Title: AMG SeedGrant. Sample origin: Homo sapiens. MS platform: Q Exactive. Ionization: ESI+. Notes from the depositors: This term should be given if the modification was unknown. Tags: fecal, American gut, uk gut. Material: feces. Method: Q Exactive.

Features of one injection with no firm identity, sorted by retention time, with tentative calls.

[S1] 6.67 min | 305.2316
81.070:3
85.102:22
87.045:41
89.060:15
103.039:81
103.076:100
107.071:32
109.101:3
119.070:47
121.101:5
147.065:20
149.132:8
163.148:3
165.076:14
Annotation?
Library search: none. Formula: undetermined. By mass alone: 149.132 C11H17+, 119.070 C5H11O3+, 107.071 C4H11O3+, 103.076 C5H11O2+, 103.039 C4H7O3+, 89.060 C4H9O2+, 87.045 C4H7O2+, 85.102 C6H13+.

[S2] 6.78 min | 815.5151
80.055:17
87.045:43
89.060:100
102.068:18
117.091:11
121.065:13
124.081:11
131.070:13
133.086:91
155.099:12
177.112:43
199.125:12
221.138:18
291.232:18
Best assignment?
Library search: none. Formula: undetermined. By mass alone: 133.086 C6H13O3+, 131.070 C6H11O3+, 121.065 C8H9O+, 117.091 C6H13O2+, 89.060 C4H9O2+, 87.045 C4H7O2+. Possible markers: 133.086 (polyethylene glycol unit), 89.060 (polyethylene glycol unit).

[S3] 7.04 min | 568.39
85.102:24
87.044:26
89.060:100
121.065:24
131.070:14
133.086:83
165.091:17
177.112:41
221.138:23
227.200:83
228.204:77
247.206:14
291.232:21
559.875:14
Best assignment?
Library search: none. Formula: undetermined. By mass alone: 133.086 C6H13O3+, 131.070 C6H11O3+, 121.065 C8H9O+, 89.060 C4H9O2+, 87.044 C4H7O2+, 85.102 C6H13+. Possible markers: 133.086 (polyethylene glycol unit), 89.060 (polyethylene glycol unit).
